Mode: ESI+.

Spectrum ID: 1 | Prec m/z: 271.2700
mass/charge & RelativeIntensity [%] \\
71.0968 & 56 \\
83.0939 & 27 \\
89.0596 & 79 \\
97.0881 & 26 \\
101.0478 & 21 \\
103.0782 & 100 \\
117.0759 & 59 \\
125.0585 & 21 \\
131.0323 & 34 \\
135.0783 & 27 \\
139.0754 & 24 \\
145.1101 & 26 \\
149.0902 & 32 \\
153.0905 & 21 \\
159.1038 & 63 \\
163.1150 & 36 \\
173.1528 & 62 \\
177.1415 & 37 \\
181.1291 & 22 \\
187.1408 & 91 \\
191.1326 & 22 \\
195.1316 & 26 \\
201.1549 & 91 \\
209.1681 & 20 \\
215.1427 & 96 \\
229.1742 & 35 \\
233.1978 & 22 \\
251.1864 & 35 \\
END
Unassigned. It comes off at 50.0 min.

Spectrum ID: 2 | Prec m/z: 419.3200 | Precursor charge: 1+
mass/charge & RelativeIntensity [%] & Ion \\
93.0708 & 5 & C7H9+ \\
95.0863 & 15 & C7H11+ \\
97.1022 & 8 & C7H13+ \\
109.1024 & 18 & C8H13+ \\
117.0112 & 15 &  \\
118.9376 & 5 &  \\
121.1020 & 6 & C9H13+ \\
123.1183 & 8 & C9H15+ \\
137.1339 & 9 & C10H17+ \\
138.1292 & 28 &  \\
149.0248 & 100 & C8H5O3+ \\
167.0340 & 8 &  \\
211.8880 & 5 &  \\
377.3434 & 7 &  \\
381.7098 & 5 &  \\
401.3820 & 8 &  \\
END
Ion C26H43O4+, likely [M+H]+ of C26H42O4; structure open. Class: Benzene and substituted derivatives. Estimated probability 0.82. It comes off at 50.1 min.
Chance of each structure for C26H42O4 [M+H]+: Diisononyl phthalate, CC(C)CCCCCCOC(=O)c1ccccc1C(=O)OCCCCCCC(C)C: 4%; Octyl decyl phthalate, CCCCCCCCCCOC(=O)c1ccccc1C(=O)OCCCCCCCC: 4%; Dinonyl phthalate, CCCCCCCCCOC(=O)c1ccccc1C(=O)OCCCCCCCCC: 4%; not listed: 88%

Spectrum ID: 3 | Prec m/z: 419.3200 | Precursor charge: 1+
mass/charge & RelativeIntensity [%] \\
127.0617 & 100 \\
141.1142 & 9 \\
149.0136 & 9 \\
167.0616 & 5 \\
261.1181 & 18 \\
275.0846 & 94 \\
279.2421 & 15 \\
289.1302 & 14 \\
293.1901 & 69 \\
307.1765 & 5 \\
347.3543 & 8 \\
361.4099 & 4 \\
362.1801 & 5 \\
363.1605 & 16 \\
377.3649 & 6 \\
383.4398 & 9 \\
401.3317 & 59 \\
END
Composition C26H43O4+; not identified further. A better scan would help confirm this. Some main peaks are unassigned, so the spectrum may be mixed. It comes off at 50.1 min.

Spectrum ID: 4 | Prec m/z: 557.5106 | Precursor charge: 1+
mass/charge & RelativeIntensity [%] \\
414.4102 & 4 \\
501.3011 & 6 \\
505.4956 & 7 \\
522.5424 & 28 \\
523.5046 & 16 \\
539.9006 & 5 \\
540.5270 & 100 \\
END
Composition C36H65N2O2+; not identified further. A better scan would help confirm this. Some main peaks are unassigned, so the spectrum may be mixed. It comes off at 50.4 min.

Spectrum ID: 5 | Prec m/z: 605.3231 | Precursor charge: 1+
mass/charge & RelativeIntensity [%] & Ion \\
159.0378 & 4 &  \\
215.1064 & 10 &  \\
223.0444 & 9 &  \\
241.0999 & 12 & C12H18O3P+ \\
243.1659 & 6 &  \\
271.2290 & 40 & C16H31O3+ \\
279.0812 & 41 &  \\
297.1154 & 16 &  \\
335.1562 & 100 & C15H29O4P2+ \\
353.1929 & 5 &  \\
399.2049 & 5 &  \\
437.1714 & 6 & C22H31O5P2+ loss of C11H20O \\
493.2204 & 23 &  \\
548.3760 & 5 &  \\
549.2702 & 63 &  \\
END
Likely Bis (2,4-di-tert-butylphenyl) pentaerythritol diphosphite, CC(C)(C)c1ccc(OP2OCC3(CO2)COP(Oc2ccc(C(C)(C)C)cc2C(C)(C)C)OC3)c(C(C)(C)C)c1 (C33H50O6P2, [M+H]+). Class: Benzene and substituted derivatives. A better scan would help confirm this. Estimated probability 0.73. It comes off at 50.5 min.
Chance of each structure for C33H50O6P2 [M+H]+: Bis (2,4-di-tert-butylphenyl) pentaerythritol diphosphite, CC(C)(C)c1ccc(OP2OCC3(CO2)COP(Oc2ccc(C(C)(C)C)cc2C(C)(C)C)OC3)c(C(C)(C)C)c1: 73%; not listed: 27%

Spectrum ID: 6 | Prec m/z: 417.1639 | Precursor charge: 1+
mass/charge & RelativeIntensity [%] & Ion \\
117.0113 & 23 &  \\
147.0222 & 10 & C5H8O3P+ \\
147.1185 & 9 & C11H15+ \\
159.0225 & 2 & C6H8O3P+ \\
165.0330 & 12 &  \\
189.1656 & 1 & C14H21+ \\
210.9941 & 3 & C5H9O5P2+ \\
215.0858 & 1 & C10H16O3P+ \\
215.1452 & 2 & C15H19O+ \\
223.0545 & 2 & C11H12O3P+ loss of C8H19O3P \\
229.0051 & 13 & C5H11O6P2+ loss of C14H20 \\
271.2083 & 1 &  \\
279.1179 & 3 & C15H20O3P+ loss of C4H11O3P \\
305.0372 & 5 & C11H15O6P2+ loss of C8H16 \\
331.0897 & 2 & C14H21O5P2+ loss of C5H10O \\
361.1006 & 15 & C15H23O6P2+ loss of C4H8 \\
387.1533 & 1 & C18H29O5P2+ loss of CH2O \\
417.1635 & 100 & C19H31O6P2+ precursor \\
END
[M+H]+ of C19H30O6P2; a weak lead is CC(C)(C)c1ccc(OP2OCC3(COP(O)OC3)CO2)c(C(C)(C)C)c1 or something close to it. Estimated probability 0.52. It comes off at 50.7 min.
Chance of each structure for C19H30O6P2 [M+H]+: CC(C)(C)c1ccc(OP2OCC3(COP(O)OC3)CO2)c(C(C)(C)C)c1: 35%; CC(C)(C)c1cccc(C(C)(C)C)c1OP1OCC2(COP(O)OC2)CO1 (in silico): 3%; not listed: 62%

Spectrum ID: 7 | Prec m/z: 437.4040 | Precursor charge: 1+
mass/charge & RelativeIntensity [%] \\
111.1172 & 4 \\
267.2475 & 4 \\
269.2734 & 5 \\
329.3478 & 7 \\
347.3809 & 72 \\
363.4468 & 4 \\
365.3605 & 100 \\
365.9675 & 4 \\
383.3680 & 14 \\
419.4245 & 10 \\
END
Tentative composition C28H53O3+. A better scan would help confirm this. Some main peaks are unassigned, so the spectrum may be mixed. It comes off at 50.8 min.

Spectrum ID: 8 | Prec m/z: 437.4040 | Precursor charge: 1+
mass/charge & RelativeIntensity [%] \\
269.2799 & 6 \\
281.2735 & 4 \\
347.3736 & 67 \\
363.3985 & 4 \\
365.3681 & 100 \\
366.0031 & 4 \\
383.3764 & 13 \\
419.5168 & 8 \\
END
Tentative composition C28H53O3+. A better scan would help confirm this. Some main peaks are unassigned, so the spectrum may be mixed. It comes off at 50.9 min.

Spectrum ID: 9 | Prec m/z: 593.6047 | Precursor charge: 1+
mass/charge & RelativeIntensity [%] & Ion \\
282.2837 & 6 & C18H36NO+ \\
309.3295 & 26 & C20H41N2+ \\
310.3137 & 100 & C20H40NO+ \\
312.3289 & 10 & C20H42NO+ \\
327.3405 & 49 & C20H43N2O+ \\
END
[M+H]+ of C38H76N2O2; probably CCCCCCCCCCCCCCCCCC(=O)NCCNC(=O)CCCCCCCCCCCCCCCCC or a near isomer. Class: Fatty Acyls. Estimated probability 0.73. It comes off at 51.0 min.
Chance of each structure for C38H76N2O2 [M+H]+: CCCCCCCCCCCCCCCCCC(=O)NCCNC(=O)CCCCCCCCCCCCCCCCC: 73%; not listed: 27%

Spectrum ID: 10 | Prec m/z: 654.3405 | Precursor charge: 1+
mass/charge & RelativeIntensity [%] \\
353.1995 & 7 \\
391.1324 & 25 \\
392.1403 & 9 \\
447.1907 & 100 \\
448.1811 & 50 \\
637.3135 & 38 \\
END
Formula candidates: C30H56NO10S2+, score 0.09. Precursor loses NH3 to 637.3135. It comes off at 51.1 min.

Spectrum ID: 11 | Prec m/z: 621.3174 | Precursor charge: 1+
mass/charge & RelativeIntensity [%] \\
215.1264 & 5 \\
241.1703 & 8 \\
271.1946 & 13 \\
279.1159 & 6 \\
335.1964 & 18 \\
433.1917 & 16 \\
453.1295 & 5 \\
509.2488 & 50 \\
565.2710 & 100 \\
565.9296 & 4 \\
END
Composition C33H51O7P2+; not identified further. A better scan would help confirm this. It comes off at 51.3 min.

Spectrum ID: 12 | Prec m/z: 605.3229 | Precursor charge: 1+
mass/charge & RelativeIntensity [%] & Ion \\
159.0618 & 5 &  \\
213.1208 & 6 &  \\
215.1181 & 11 &  \\
223.0302 & 8 & C7H13O4P2+ \\
225.0085 & 9 & C6H11O5P2+ \\
241.0558 & 11 &  \\
243.2117 & 6 & C18H27+ \\
269.1438 & 7 &  \\
271.2122 & 38 &  \\
279.1147 & 47 & C8H25O6P2+ \\
297.1067 & 15 &  \\
335.1781 & 100 & C12H33O6P2+ \\
337.2771 & 7 & C21H37O3+ \\
353.1849 & 5 &  \\
399.1569 & 46 &  \\
437.1162 & 6 &  \\
493.2442 & 24 &  \\
549.2719 & 62 &  \\
605.3210 & 33 & C33H51O6P2+ precursor \\
END
Tentatively Bis (2,4-di-tert-butylphenyl) pentaerythritol diphosphite, CC(C)(C)c1ccc(OP2OCC3(CO2)COP(Oc2ccc(C(C)(C)C)cc2C(C)(C)C)OC3)c(C(C)(C)C)c1 (C33H50O6P2, [M+H]+). Class: Benzene and substituted derivatives. A better scan would help confirm this. Estimated probability 0.67. It comes off at 51.6 min.
Chance of each structure for C33H50O6P2 [M+H]+: Bis (2,4-di-tert-butylphenyl) pentaerythritol diphosphite, CC(C)(C)c1ccc(OP2OCC3(CO2)COP(Oc2ccc(C(C)(C)C)cc2C(C)(C)C)OC3)c(C(C)(C)C)c1: 67%; not listed: 33%

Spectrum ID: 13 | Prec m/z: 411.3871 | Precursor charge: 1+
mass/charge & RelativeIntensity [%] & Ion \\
95.0865 & 31 & C7H11+ \\
97.1021 & 12 & C7H13+ \\
109.1024 & 100 & C8H13+ \\
120.9113 & 11 &  \\
172.1337 & 10 &  \\
236.8551 & 10 &  \\
257.9304 & 13 &  \\
310.3200 & 17 &  \\
311.3253 & 43 &  \\
322.3523 & 12 &  \\
339.3176 & 17 &  \\
411.3899 & 80 & C26H51O3+ precursor \\
END
Tentative composition C26H51O3+. Estimated probability 0.74. It comes off at 51.7 min.
Chance of each structure for C26H50O3 [M+H]+: octyl (Z,12R)-12-hydroxyoctadec-9-enoate, CCCCCCCCOC(=O)CCCCCCCC=CCC(O)CCCCCC: 12%; not listed: 88%

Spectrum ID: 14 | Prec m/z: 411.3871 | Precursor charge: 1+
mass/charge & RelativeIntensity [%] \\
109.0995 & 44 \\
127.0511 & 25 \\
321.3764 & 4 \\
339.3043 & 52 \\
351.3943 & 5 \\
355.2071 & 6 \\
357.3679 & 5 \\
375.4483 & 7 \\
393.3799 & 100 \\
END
Tentative composition C26H51O3+. It comes off at 51.7 min.

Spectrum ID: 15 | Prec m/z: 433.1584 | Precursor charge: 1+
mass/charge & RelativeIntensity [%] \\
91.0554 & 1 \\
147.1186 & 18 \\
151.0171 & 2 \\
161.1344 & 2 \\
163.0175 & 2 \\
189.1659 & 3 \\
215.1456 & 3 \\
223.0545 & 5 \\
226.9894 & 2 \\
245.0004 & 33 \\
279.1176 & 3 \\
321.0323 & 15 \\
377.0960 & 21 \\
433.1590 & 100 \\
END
Formula candidates: C19H31O7P2+, score 0.14. Precursor loses C4H8 to 377.0960. Small ions: 161.1344 C12H17+, 147.1186 C11H15+. It comes off at 51.7 min.

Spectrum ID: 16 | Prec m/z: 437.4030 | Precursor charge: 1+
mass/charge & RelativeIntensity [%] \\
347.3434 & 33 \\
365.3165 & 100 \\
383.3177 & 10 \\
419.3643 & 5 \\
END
Tentative composition C28H53O3+. A better scan would help confirm this. Some main peaks are unassigned, so the spectrum may be mixed. It comes off at 51.8 min.

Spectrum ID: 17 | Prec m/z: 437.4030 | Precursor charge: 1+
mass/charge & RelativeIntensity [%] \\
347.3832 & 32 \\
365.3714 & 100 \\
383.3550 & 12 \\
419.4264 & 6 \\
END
Tentative composition C28H53O3+. A better scan would help confirm this. Some main peaks are unassigned, so the spectrum may be mixed. It comes off at 51.8 min.

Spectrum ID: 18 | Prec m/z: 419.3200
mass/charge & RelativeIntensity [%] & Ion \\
95.0867 & 13 & C7H11+ \\
107.0855 & 9 &  \\
109.0390 & 6 &  \\
109.1027 & 11 & C8H13+ \\
118.0212 & 6 &  \\
121.1023 & 25 & C9H13+ \\
123.1184 & 7 & C9H15+ \\
135.1180 & 18 & C10H15+ \\
149.0250 & 100 & C8H5O3+ \\
156.1174 & 6 &  \\
202.0985 & 7 &  \\
226.1178 & 7 &  \\
363.0491 & 9 &  \\
401.3814 & 53 &  \\
END
Ion C26H43O4+, likely [M+H]+ of C26H42O4; structure open. Class: Benzene and substituted derivatives. Estimated probability 0.70. It comes off at 52.4 min.

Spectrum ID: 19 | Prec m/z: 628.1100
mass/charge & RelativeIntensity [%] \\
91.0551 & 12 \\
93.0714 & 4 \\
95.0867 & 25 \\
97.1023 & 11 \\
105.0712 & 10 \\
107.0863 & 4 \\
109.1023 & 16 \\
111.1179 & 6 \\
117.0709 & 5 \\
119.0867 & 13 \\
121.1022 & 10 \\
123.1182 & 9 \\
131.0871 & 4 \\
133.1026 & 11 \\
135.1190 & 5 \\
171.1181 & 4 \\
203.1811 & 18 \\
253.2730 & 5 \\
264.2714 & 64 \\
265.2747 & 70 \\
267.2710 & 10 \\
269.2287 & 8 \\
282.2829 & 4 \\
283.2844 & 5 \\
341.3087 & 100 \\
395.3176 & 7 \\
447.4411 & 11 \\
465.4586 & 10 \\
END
Small ions: 133.1026 C10H13+, 123.1182 C9H15+, 121.1022 C9H13+, 119.0867 C9H11+, 111.1179 C8H15+, 109.1023 C8H13+, 105.0712 C8H9+, 97.1023 C7H13+, 95.0867 C7H11+, 91.0551 C7H7+. It comes off at 52.5 min.

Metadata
Organism: Mus musculus
MS platform: LTQ Orbitrap Velos
Preparation in this study: Lipid extraction from about 2x10^5 dendritic cells; LC-MS in positive ion mode on an LTQ Orbitrap Velos.
Sample metadata: treatment: mock inoculum; time: 4 h; material: dendritic cells; method: lipidomics, positive mode, LTQ Orbitrap Velos
Dataset: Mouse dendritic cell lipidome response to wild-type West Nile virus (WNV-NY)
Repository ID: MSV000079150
